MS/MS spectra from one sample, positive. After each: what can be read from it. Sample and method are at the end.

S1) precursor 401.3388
383.3273|100 C27H43O+, 401.3365|54 precursor, 155.1456|26, 399.3122|21, 177.1649|15, 137.1317|15 C10H17+, 384.3391|14, 273.2576|14 C20H33+, 299.1625|13, 175.1508|12, 247.2080|12, 153.1239|12, 107.0874|11, 161.1319|11 C12H17+, 179.1369|11, 123.0740|10, 93.0725|9, 241.1918|9, 275.2439|9, 296.2891|9, 191.1772|9 C14H23+, 303.2654|8 C21H35O+
Assignment: Tentative composition C27H45O2+. (p = 0.87). Elutes at 8.2 min.
Chance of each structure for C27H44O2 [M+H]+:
alfacalcidol, C=C1C(=CC=C2CCCC3(C)C2CCC3C(C)CCCC(C)C)CC(O)CC1O: 0.32
CC(CO)CCCC(C)C1CCC2C3=CCC4CC(=O)CCC4(C)C3CCC21C: 0.04
something else: 0.64

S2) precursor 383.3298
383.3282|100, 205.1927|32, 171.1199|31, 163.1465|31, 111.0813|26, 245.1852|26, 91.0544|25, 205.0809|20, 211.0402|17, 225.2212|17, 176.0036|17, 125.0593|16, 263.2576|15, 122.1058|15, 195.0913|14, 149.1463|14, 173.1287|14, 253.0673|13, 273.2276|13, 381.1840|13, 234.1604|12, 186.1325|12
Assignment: Tentative composition C27H43O+. Some main peaks are unassigned, so the spectrum may be mixed. Elutes at 8.3 min.

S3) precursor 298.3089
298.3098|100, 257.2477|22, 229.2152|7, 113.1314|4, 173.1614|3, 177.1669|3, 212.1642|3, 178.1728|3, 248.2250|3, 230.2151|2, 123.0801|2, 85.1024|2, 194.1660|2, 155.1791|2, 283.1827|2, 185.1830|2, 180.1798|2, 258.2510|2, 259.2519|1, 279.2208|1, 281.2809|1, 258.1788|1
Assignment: Tentative composition C19H40NO+. Elutes at 8.3 min.

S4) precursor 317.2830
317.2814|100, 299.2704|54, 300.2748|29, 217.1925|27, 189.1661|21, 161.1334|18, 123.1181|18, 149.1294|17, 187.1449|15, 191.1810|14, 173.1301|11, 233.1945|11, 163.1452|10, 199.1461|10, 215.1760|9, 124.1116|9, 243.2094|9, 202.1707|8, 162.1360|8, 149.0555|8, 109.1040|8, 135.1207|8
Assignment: Composition C22H37O+; not identified further. Elutes at 8.3 min.

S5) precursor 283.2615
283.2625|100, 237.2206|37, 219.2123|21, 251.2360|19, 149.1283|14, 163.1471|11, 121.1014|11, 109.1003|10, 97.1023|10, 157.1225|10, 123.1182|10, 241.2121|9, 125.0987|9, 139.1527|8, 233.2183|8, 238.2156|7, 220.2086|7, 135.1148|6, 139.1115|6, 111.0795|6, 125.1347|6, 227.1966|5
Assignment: Composition C18H35O2+; not identified further. Elutes at 8.4 min.

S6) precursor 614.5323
596.5206|100 C36H70NO5+, 597.5275|40, 280.2617|35 C18H34NO+, 340.2876|19, 578.5142|19 C36H68NO4+, 358.2931|15 C20H40NO4+, 262.2474|14, 598.5344|12, 298.2747|11 C18H36NO2+, 281.2636|10, 263.2398|10, 253.2480|9, 235.2387|8, 299.2746|8 C22H35+, 341.2918|7, 560.4938|7, 123.1147|6, 322.2749|6 C20H36NO2+, 252.2303|5 C16H30NO+, 308.2967|5, 109.0991|5, 579.5150|5
Assignment: A weak lead: Cer 36:1;O5, C36H71NO6, [M+H]+. (p = 0.58). Elutes at 8.4 min.

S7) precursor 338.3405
338.3392|100 precursor, 321.3134|10 C22H41O+, 97.1012|4 C7H13+, 95.0861|3 C7H11+, 170.1527|3 C10H20NO+, 303.2989|3, 111.1158|3 C8H15+, 322.3143|3, 97.0642|3 C6H9O+, 181.1565|2 C12H21O+, 109.1027|2, 240.2359|2, 163.1476|2 C12H19+, 198.1893|2, 226.2200|2, 167.1447|2, 98.1036|2, 268.2600|2, 153.1250|2, 149.1290|2, 110.1036|1, 156.1383|1 C9H18NO+
Assignment: Likely the lipid FA 22:1 amide (C22H43NO, [M+H]+). (p = 0.90). Elutes at 8.4 min.

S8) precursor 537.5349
282.2794|100 C18H36NO+, 537.5371|68 precursor, 283.2831|27, 299.3044|24 C18H39N2O+, 266.2475|18 C17H32NO+, 520.4767|17, 314.2712|16, 281.2953|14 C18H37N2+, 249.2244|9, 300.3100|9, 280.2606|7 C18H34NO+, 284.2581|7 C17H34NO2+, 535.3882|5, 300.2601|4, 296.2561|4, 521.4684|3
Assignment: [M+H]+ of C34H68N2O2; a weak lead is N-[2-(hexadecanoylamino)ethyl]hexadecanamide, CCCCCCCCCCCCCCCC(=O)NCCNC(=O)CCCCCCCCCCCCCCC or something close to it. Likely class: Fatty Acyls. (p = 0.61). Elutes at 8.4 min.
Chance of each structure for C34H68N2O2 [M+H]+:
N-[2-(hexadecanoylamino)ethyl]hexadecanamide, CCCCCCCCCCCCCCCC(=O)NCCNC(=O)CCCCCCCCCCCCCCC: 0.61
something else: 0.39

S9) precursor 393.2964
393.2960|100 precursor, 149.0233|12 C8H5O3+, 167.0334|6 C8H7O4+, 150.0253|1, 168.0358|1, 279.1592|1 C16H23O4+, 280.1635|1, 151.0352|1, 113.1308|1 C8H17+, 281.1759|1 C16H25O4+, 239.1871|1, 307.6939|1, 173.1307|1 C13H17+
Assignment: Tentative composition C24H41O4+. This scan alone may not settle the call. (p = 0.86). Elutes at 8.4 min.
Chance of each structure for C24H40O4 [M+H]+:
Hyodeoxycholic acid, CC(CCC(=O)O)C1CCC2C3CC(O)C4CC(O)CCC4(C)C3CCC12C: 0.15
ChenoDeoxyCholic acid, CC(CCC(=O)O)C1CCC2C3C(O)CC4CC(O)CCC4(C)C3CCC12C: 0.03
something else: 0.82

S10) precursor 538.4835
282.2795|100 C18H36NO+, 299.3034|34, 538.4814|26 precursor, 281.2934|16, 283.2817|16, 266.2492|15, 314.2662|12 C18H36NO3+, 520.4705|11 C33H62NO3+, 117.0913|7 C6H13O2+, 249.2220|6 C17H29O+, 263.2350|5 C18H31O+, 521.4796|5, 310.3075|4 C20H40NO+, 115.1121|4 C7H15O+, 233.1782|4, 296.2608|4, 284.2610|4, 521.4453|4, 175.1315|4, 502.4564|4, 508.4748|4, 169.1247|4
Assignment: Tentative composition C33H64NO4+. This scan alone may not settle the call. (p = 0.81). Elutes at 8.4 min.

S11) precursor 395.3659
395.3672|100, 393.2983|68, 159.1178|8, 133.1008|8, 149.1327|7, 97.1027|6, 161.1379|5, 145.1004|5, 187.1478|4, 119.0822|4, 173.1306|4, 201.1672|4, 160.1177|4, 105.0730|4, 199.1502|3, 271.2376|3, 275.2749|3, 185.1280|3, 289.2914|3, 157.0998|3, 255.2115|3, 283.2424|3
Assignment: Composition C29H47+; not identified further. This scan alone may not settle the call. Elutes at 8.5 min.

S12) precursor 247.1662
247.1664|100 precursor, 124.0870|70 C6H10N3+, 148.0849|16, 206.1379|11 C10H16N5+, 125.0883|9, 211.1414|9, 165.1075|9, 166.1162|8, 187.0176|7, 189.1154|7, 125.0468|3
Assignment: Composition C12H19N6+; not identified further. This scan alone may not settle the call. (p = 0.96). Elutes at 8.5 min.

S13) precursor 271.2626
271.2627|100 precursor, 243.2315|76 C15H31O2+, 261.2422|18, 244.2344|13, 125.0952|3, 187.1671|2
Assignment: C17H35O2+; most likely C17H34O2 as [M+H]+. No structure assigned. Likely class: Fatty Acyls. (p = 0.96). Elutes at 8.5 min.
Chance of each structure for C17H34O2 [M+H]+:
Ethyl pentadecanoate, CCCCCCCCCCCCCCC(=O)OCC: 0.30
something else: 0.70

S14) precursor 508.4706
508.4709|100 precursor, 280.2625|65 C18H34NO+, 270.2436|35 C16H32NO2+, 298.2719|35 C18H36NO2+, 490.4605|30 C32H60NO2+, 491.4577|15, 262.2502|14 C18H32N+, 263.2364|12 C18H31O+, 236.2404|11, 299.2708|8, 268.2643|7 C17H34NO+, 109.1086|7, 238.2532|7 C16H32N+, 91.0536|6 C7H7+, 228.2301|6 C14H30NO+, 282.2531|6, 447.3679|6, 127.0797|5, 487.4163|5, 245.1878|5 C17H25O+, 271.2241|5 C16H31O3+, 267.1522|5
Assignment: C32H62NO3+; most likely C32H61NO3 as [M+H]+. No structure assigned. (p = 0.84). Elutes at 8.5 min.

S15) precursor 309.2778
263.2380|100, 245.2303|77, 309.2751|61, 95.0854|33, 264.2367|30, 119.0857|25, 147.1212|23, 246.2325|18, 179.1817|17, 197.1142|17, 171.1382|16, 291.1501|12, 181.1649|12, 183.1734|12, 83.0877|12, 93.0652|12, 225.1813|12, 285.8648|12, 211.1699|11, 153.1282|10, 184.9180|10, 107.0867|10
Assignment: Likely the lipid FA 18:2 ethyl ester (C20H36O2, [M+H]+). Elutes at 8.5 min.

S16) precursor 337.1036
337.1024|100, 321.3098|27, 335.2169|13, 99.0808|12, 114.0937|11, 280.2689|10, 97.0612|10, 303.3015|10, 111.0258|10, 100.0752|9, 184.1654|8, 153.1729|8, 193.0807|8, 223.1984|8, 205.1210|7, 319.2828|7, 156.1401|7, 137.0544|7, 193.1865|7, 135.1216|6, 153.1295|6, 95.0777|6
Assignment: Tentative composition C18H18NaO5+. This scan alone may not settle the call. Elutes at 8.5 min.

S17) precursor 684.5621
684.5605|100 precursor, 667.5383|14 C36H75O10+, 133.0866|14, 177.1117|10, 623.5027|8 C34H71O9+, 89.0595|8, 117.0912|3 C6H13O2+, 371.2339|3, 183.2051|3, 147.1029|3, 113.1345|3, 342.3528|3, 668.5244|3 C35H74NO10+, 164.9113|3, 440.3549|3, 221.1375|2, 255.2968|2, 87.0444|2 C4H7O2+, 298.3218|2, 175.1396|2, 282.8987|2, 97.1035|2
Assignment: Tentative composition C36H78NO10+. (p = 0.65). Elutes at 8.5 min.

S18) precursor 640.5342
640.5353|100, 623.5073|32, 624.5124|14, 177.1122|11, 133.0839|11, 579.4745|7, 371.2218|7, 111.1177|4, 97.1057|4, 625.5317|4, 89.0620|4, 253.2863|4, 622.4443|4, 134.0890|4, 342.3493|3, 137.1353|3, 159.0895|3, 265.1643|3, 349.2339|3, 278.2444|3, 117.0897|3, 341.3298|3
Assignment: [M+NH4]+ of C34H70O9; probably CCCCCCCCCCCCCCCCCCOCCOCCOCCOCCOCCOCCOCCOCCO or a near isomer. Elutes at 8.5 min.

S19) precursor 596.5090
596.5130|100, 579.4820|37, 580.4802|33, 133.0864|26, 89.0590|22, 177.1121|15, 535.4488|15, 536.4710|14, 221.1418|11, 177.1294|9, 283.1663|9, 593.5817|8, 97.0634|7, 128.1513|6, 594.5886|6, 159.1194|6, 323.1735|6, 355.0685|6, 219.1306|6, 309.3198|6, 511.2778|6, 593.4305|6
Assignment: Precursor loses NH3 to 579.4820. By mass alone: 89.0590 C4H9O2+. Elutes at 8.6 min.

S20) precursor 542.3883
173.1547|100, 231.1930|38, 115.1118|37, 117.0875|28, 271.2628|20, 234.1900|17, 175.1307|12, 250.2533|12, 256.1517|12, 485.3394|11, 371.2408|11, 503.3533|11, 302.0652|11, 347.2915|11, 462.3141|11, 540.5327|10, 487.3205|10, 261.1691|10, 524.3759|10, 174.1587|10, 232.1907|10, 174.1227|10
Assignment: Precursor loses H2O to 524.3759. Elutes at 8.6 min.

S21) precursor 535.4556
535.4569|100 precursor, 177.1116|50, 133.0863|42, 283.1756|42 C12H27O7+, 89.0588|14, 385.3682|11 C24H49O3+, 341.3424|10 C22H45O2+, 178.1129|6, 342.3504|5, 283.2690|5, 169.1966|5, 280.2677|4, 298.2720|4, 297.3147|4 C20H41O+, 281.2931|4, 278.2492|3, 253.2868|3 C18H37+, 282.2794|3, 284.1792|3, 255.2515|3, 447.4041|3 C26H55O5+, 221.1344|3
Assignment: Tentative composition C30H63O7+. (p = 0.73). Elutes at 8.6 min.
Chance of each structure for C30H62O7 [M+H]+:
CCCCCCCCCCCCCCCCCCOCCOCCOCCOCCOCCOCCO: 0.43
something else: 0.57

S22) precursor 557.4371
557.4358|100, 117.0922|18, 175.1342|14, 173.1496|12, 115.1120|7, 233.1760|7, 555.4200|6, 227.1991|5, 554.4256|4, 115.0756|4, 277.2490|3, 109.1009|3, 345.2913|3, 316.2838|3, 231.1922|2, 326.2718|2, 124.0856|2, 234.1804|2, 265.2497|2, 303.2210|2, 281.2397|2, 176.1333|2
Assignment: Tentative composition C30H62NaO7+. This ion alone may not settle the call. Elutes at 8.6 min.

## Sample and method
Organism or sample type: Homo sapiens
MS platform: maXis
Preparation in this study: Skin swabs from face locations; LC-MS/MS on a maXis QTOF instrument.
Sample: time: day 14, 88 hours after use; treatment: Colgate facial cleanser; material: facial skin swab
Data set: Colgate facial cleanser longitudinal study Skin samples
